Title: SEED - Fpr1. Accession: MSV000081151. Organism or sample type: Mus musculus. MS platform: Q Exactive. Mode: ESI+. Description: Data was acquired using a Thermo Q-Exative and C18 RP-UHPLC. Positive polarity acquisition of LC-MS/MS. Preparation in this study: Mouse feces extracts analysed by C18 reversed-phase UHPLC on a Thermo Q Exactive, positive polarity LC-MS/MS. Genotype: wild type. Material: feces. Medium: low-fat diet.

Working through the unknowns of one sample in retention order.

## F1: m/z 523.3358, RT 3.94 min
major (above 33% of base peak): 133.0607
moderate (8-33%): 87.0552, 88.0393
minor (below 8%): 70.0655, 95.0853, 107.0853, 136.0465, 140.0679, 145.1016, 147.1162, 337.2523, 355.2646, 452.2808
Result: Ion formula probably C28H47N2O7+. A better scan would help confirm this.
Peak formulas, by exact mass: 70.0655: C4H8N+; 87.0552: C3H7N2O+; 88.0393: C3H6NO2+; 95.0853: C7H11+; 107.0853: C8H11+; 133.0607: C4H9N2O3+; 145.1016: C11H13+; 147.1162: C11H15+; 452.2808: C28H38NO4+ (loss of H9NO3)

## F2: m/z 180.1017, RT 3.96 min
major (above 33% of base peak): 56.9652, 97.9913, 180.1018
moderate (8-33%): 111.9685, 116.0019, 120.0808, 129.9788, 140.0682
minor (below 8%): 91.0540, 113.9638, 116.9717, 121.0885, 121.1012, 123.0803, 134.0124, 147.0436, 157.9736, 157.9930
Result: The ion is C10H14NO2+. A better scan would help confirm this. Some main peaks are unassigned, so the spectrum may be mixed.

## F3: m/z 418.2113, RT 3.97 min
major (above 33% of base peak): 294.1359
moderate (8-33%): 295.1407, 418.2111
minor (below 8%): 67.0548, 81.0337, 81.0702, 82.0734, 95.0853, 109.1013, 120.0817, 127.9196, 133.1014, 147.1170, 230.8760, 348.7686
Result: Unknown.
